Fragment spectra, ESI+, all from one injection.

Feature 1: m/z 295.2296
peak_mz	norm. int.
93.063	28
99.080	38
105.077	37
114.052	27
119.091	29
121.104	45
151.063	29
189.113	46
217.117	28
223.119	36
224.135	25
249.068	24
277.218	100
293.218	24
Ion formula C18H31O3+; adduct and structure open. A better scan would help confirm this. Some main peaks are unassigned, so the spectrum may be mixed. Retention time: 272 s.

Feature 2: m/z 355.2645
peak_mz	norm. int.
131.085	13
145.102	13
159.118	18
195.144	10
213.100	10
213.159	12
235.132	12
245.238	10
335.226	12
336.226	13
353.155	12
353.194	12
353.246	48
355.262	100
Best ion formula, uncertain: C24H35O2+. Retention time: 273 s.

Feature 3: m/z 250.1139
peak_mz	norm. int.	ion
134.045	7	C5H4N5+
148.976	1
161.097	2
165.027	5
175.148	2
182.051	44	C6H8N5S+ (C5H8 lost)
183.057	4
194.051	6	C7H8N5S+ (C4H8 lost)
203.145	23
204.150	2
231.140	7
232.147	3
250.114	100	C11H16N5S+ (precursor)
Tentatively N-(3-methylbut-2-enyl)-2-methylsulfanyl-7H-purin-6-amine, CSc1nc(NCC=C(C)C)c2[nH]cnc2n1 (C11H15N5S, [M+H]+). (p = 0.58). Retention time: 274 s.
Ranked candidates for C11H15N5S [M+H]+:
- N-(3-methylbut-2-enyl)-2-methylsulfanyl-7H-purin-6-amine, CSc1nc(NCC=C(C)C)c2[nH]cnc2n1, p=0.58
- something else, p=0.42

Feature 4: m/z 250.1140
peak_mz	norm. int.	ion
133.100	2
134.047	7	C5H4N5+
165.023	3	C6H5N4S+ (C5H11N lost)
182.051	45	C6H8N5S+ (C5H8 lost)
183.053	4
185.136	1
194.051	4	C7H8N5S+ (C4H8 lost)
203.146	17
204.146	2
231.140	5
250.113	100	C11H16N5S+ (precursor)
Tentatively N-(3-methylbut-2-enyl)-2-methylsulfanyl-7H-purin-6-amine, CSc1nc(NCC=C(C)C)c2[nH]cnc2n1 (C11H15N5S, [M+H]+). (p = 0.58). Retention time: 275 s.
Ranked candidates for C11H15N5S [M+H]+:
- N-(3-methylbut-2-enyl)-2-methylsulfanyl-7H-purin-6-amine, CSc1nc(NCC=C(C)C)c2[nH]cnc2n1, p=0.58
- something else, p=0.42

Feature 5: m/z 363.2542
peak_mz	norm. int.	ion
121.101	20	C9H13+
159.119	32
251.178	23	C19H23+
253.198	30	C19H25+
269.189	18	C19H25O+ (C3H10O3 lost)
271.206	40	C19H27O+ (C3H8O3 lost)
299.238	19	C21H31O+ (CH2O2 + H2O lost)
309.220	25	C22H29O+ (3 H2O lost)
325.214	22
327.233	89	C22H31O2+ (2 H2O lost)
328.240	17
345.242	100	C22H33O3+ (H2O lost)
346.246	43
363.251	77	C22H35O4+ (precursor)
Likely formula C22H34O4 ([M+H]+, ion C22H35O4+). (p = 0.81). Retention time: 275 s.
Ranked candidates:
- CC1C(=O)OC2CC3C4CCC5CC(O)C(O)CC5(C)C4CCC3(C)C21 as [M+H]+, p=0.07
- Dinorhyocholic acid, CC(C(=O)O)C1CCC2C3C(O)C(O)C4CC(O)CCC4(C)C3CCC12C as [M+H-H2O]+, p=0.07
- something else, p=0.86

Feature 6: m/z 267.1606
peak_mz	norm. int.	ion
137.063	11
143.087	6	C11H11+
163.111	8	C11H15O+
165.094	29
175.119	14
180.114	9
184.087	6
191.107	9	C12H15O2+ (C3H8O2 lost)
203.144	100	C14H19O+ (CH2O2 + H2O lost)
204.145	16
211.094	14	C11H15O4+ (C4H8 lost)
216.121	6
231.140	12
249.149	10	C15H21O3+ (H2O lost)
Likely formula C15H22O4 ([M+H]+, ion C15H23O4+). (p = 0.88). Retention time: 275 s.

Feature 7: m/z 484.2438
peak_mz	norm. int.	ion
152.072	5	C8H10NO2+
166.088	8	C9H12NO2+
180.104	7	C10H14NO2+
194.081	8	C10H12NO3+
271.144	13	C16H19N2O2+
300.143	6	C14H22NO6+
303.172	8
331.166	21
358.149	7
359.162	100
360.165	30
361.162	5	C20H25O6+
482.228	10
484.244	59	C26H34N3O6+ (precursor)
Best ion formula, uncertain: C26H34N3O6+. (p = 0.66). Retention time: 275 s.

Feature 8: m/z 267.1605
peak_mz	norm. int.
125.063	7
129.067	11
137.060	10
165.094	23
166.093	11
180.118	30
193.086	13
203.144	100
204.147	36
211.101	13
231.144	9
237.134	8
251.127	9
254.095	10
Ion formula C15H23O4+; adduct and structure open. A better scan would help confirm this. Retention time: 276 s.

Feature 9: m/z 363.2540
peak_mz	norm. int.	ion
147.119	10
159.118	15	C12H15+
251.179	7	C19H23+
253.197	21	C19H25+
271.210	15
281.225	7	C21H29+ (CH6O4 lost)
299.237	18	C21H31O+ (CH2O2 + H2O lost)
309.223	13	C22H29O+ (3 H2O lost)
327.232	59	C22H31O2+ (2 H2O lost)
328.235	17
345.244	100	C22H33O3+ (H2O lost)
346.245	19
361.242	6
363.254	72	C22H35O4+ (precursor)
Likely formula C22H34O4 ([M+H]+, ion C22H35O4+). Class: Steroids and steroid derivatives. (p = 0.82). Retention time: 277 s.
Ranked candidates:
- CC1C(=O)OC2CC3C4CCC5CC(O)C(O)CC5(C)C4CCC3(C)C21 as [M+H]+, p=0.07
- Dinorhyocholic acid, CC(C(=O)O)C1CCC2C3C(O)C(O)C4CC(O)CCC4(C)C3CCC12C as [M+H-H2O]+, p=0.07
- something else, p=0.86

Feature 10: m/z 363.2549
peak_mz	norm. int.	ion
159.119	14
251.177	10	C19H23+
253.198	21	C19H25+
271.206	16	C19H27O+ (C3H8O3 lost)
281.229	11	C21H29+ (CH6O4 lost)
299.239	18	C21H31O+ (CH2O2 + H2O lost)
309.224	14	C22H29O+ (3 H2O lost)
325.220	16
327.234	72	C22H31O2+ (2 H2O lost)
328.238	17
343.225	11
345.245	100	C22H33O3+ (H2O lost)
346.249	14
363.256	84	C22H35O4+ (precursor)
Likely formula C22H34O4 ([M+H]+, ion C22H35O4+). Class: Steroids and steroid derivatives. (p = 0.82). Retention time: 278 s.
Ranked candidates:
- CC1C(=O)OC2CC3C4CCC5CC(O)C(O)CC5(C)C4CCC3(C)C21 as [M+H]+, p=0.07
- Dinorhyocholic acid, CC(C(=O)O)C1CCC2C3C(O)C(O)C4CC(O)CCC4(C)C3CCC12C as [M+H-H2O]+, p=0.07
- something else, p=0.86

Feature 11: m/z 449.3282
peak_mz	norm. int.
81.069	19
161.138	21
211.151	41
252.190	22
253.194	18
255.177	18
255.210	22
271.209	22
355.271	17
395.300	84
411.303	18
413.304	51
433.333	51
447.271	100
Ion formula C27H45O5+; adduct and structure open. A better scan would help confirm this. Some main peaks are unassigned, so the spectrum may be mixed. Retention time: 278 s.

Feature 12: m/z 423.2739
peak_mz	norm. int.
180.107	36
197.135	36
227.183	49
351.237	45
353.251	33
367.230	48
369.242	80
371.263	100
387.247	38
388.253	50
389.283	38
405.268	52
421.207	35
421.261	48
Best ion formula, uncertain: C24H39O6+. Some main peaks are unassigned, so the spectrum may be mixed. Retention time: 279 s.

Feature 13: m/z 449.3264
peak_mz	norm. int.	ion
156.079	19
175.112	12	C12H15O+
197.131	11	C15H17+
253.195	15
271.204	27	C19H27O+
377.289	11
395.295	17	C27H39O2+ (3 H2O lost)
413.303	48	C27H41O3+ (2 H2O lost)
429.228	11
429.303	26
431.315	29	C27H43O4+ (H2O lost)
433.327	20
447.210	17
447.272	100
Best ion formula, uncertain: C27H45O5+. (p = 0.80). Retention time: 281 s.

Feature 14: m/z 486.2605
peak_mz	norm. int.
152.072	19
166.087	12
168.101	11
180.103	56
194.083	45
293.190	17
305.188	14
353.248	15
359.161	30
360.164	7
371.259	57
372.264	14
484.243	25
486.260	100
Ranked ion formulas (unconfirmed): C24H41NO7P+ 0.31. Retention time: 281 s.

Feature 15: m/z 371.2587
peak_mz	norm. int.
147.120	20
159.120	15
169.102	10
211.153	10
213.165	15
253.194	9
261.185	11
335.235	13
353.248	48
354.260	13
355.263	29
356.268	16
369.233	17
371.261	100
Ion formula C24H35O3+; adduct and structure open. Possibly formed in the source. Retention time: 281 s.

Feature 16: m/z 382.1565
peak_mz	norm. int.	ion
95.082	5
121.064	4
169.106	4
182.051	96
183.053	9
194.052	13
203.099	4
215.141	4
250.113	78	C11H16N5S+
251.116	13
303.167	5
336.134	4
380.269	5
382.157	100	C16H24N5O4S+ (precursor)
Best ion formula, uncertain: C16H24N5O4S+. A better scan would help confirm this. (p = 0.72). Retention time: 282 s.
Ranked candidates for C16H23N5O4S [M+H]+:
- CSc1nc(NCC=C(C)C)c2ncn(C3OC(CO)C(O)C3O)c2n1, p=0.24
- C=C(C)CCNc1nc(SC)nc2c1ncn2C1OC(CO)C(O)C1O, p=0.05
- CSc1nc2c(NCC=C(C)C)ncnc2n1C1OC(CO)C(O)C1O, p=0.04
- something else, p=0.67

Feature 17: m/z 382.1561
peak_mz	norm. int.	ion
165.021	2
182.051	51
183.050	5	C6H7N4O3+
194.050	10
250.114	67	C11H16N5S+
251.117	12
252.109	4	C10H14N5O3+
336.130	4
380.259	2
382.155	100	C16H24N5O4S+ (precursor)
Best ion formula, uncertain: C16H24N5O4S+. A better scan would help confirm this. (p = 0.73). Retention time: 282 s.
Ranked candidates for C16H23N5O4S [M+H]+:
- CSc1nc(NCC=C(C)C)c2ncn(C3OC(CO)C(O)C3O)c2n1, p=0.27
- C=C(C)CCNc1nc(SC)nc2c1ncn2C1OC(CO)C(O)C1O, p=0.05
- something else, p=0.68

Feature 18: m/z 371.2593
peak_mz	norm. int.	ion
95.086	12	C7H11+
159.118	12	C12H15+
171.118	16	C13H15+
185.133	12	C14H17+
211.149	12	C16H19+
229.161	14	C16H21O+
235.165	16
335.236	14	C24H31O+ (2 H2O lost)
337.254	14
351.230	14
353.254	38
354.247	17
355.262	24
371.257	100	C24H35O3+ (precursor)
Best ion formula, uncertain: C24H35O3+. Possibly formed in the source. (p = 0.87). Retention time: 282 s.

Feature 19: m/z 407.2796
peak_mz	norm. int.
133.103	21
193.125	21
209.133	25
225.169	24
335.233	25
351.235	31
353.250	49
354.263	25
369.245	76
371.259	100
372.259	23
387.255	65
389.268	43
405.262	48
Likely formula C24H38O5 ([M+H]+, ion C24H39O5+). Retention time: 283 s.

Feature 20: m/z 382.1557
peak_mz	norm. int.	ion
145.100	3
169.098	3
182.049	58
183.053	6
194.051	14
250.114	100	C11H16N5S+
251.112	14
252.107	5
283.211	3
336.128	4
345.244	5
380.229	9
382.157	53	C16H24N5O4S+ (precursor)
[M+H]+ of C16H23N5O4S, probably CSc1nc(NCC=C(C)C)c2ncn(C3OC(CO)C(O)C3O)c2n1. Class: Purine nucleosides. (p = 0.71). Retention time: 285 s.
Ranked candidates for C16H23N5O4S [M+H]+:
- CSc1nc(NCC=C(C)C)c2ncn(C3OC(CO)C(O)C3O)c2n1, p=0.71
- something else, p=0.29

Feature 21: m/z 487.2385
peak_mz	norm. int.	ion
152.072	16
159.115	10
168.105	15
180.105	26
194.083	34
293.186	11
305.189	9	C22H25O+
353.250	33
371.260	100	C21H39O3S+
372.256	23
389.265	16	C24H37O4+ (H2O4S lost)
447.271	11
484.247	8
485.281	10
Best ion formula, uncertain: C24H39O8S+. A better scan would help confirm this. (p = 0.75). Retention time: 285 s.
Ranked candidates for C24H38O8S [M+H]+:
- CC(CCC(=O)O)C1CCC2C3C(OS(=O)(=O)O)CC4CC(=O)CCC4(C)C3CC(O)C12C, p=0.18
- something else, p=0.82

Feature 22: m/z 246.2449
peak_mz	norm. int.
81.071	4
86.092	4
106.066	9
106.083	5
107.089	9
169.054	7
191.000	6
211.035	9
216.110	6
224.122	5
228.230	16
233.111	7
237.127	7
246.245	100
Best ion formula, uncertain: C14H32NO2+. A better scan would help confirm this. Retention time: 285 s.

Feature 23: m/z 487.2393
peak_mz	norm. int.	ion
145.106	11	C8H17S+
152.074	23
157.102	11	C12H13+
180.104	41
194.082	15
293.191	9
305.186	12
335.236	12
353.251	48
354.254	14
371.259	100	C21H39O3S+
372.268	19
389.273	15
485.285	10
Best ion formula, uncertain: C24H39O8S+. Class: Steroids and steroid derivatives. A better scan would help confirm this. (p = 0.78). Retention time: 286 s.
Ranked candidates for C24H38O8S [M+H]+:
- CC(CCC(=O)O)C1CCC2C3C(OS(=O)(=O)O)CC4CC(=O)CCC4(C)C3CC(O)C12C, p=0.25
- something else, p=0.75

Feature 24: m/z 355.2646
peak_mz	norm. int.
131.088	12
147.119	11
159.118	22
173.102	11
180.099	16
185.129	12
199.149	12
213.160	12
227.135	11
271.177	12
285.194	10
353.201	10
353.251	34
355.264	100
Ion formula C24H35O2+; adduct and structure open. A better scan would help confirm this. Retention time: 288 s.

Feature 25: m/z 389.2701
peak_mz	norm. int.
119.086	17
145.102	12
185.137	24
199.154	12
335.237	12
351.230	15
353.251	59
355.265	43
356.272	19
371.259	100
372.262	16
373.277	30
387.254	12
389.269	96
Ion formula C24H37O4+; adduct and structure open. Possibly formed in the source. Retention time: 289 s.

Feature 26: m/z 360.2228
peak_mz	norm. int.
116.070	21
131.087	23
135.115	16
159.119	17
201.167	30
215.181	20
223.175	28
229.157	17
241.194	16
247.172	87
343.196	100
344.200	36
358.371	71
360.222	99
Losses from the precursor: NH3 to 343.196. Small ions: 116.070 C5H10NO2+. Retention time: 289 s.

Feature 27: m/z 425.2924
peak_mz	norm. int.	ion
147.118	27	C11H15+
161.134	20
187.148	18	C14H19+
239.184	18
253.194	28
335.231	22
353.249	60	C24H33O2+ (H8O4 lost)
354.255	29
369.244	26
371.260	100	C24H35O3+ (3 H2O lost)
372.260	27
387.252	18
389.268	66	C24H37O4+ (2 H2O lost)
423.277	23
Best ion formula, uncertain: C24H41O6+. Class: Steroids and steroid derivatives. (p = 0.75). Retention time: 289 s.

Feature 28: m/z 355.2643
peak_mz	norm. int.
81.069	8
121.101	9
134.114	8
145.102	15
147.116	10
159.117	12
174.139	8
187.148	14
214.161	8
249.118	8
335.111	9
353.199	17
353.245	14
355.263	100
Ion formula C24H35O2+; adduct and structure open. A better scan would help confirm this. Retention time: 289 s.

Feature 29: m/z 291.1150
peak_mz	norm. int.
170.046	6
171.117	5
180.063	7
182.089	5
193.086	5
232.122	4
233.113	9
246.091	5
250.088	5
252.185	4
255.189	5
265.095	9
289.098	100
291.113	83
Best ion formula, uncertain: C18H15N2O2+. A better scan would help confirm this. Retention time: 290 s.

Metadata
Species: Mus musculus
Instrument: maXis
Sample: material: feces; treatment: high-fat diet; method: reverse phase C18, ESI positive, maXis Impact HD; strain: C57Bl/6; extract: ethanol-water (9:1); time: 11 months; health: NASH, obese, no b or t cells; genotype: Rag1 knockout; antibiotics: none
Study: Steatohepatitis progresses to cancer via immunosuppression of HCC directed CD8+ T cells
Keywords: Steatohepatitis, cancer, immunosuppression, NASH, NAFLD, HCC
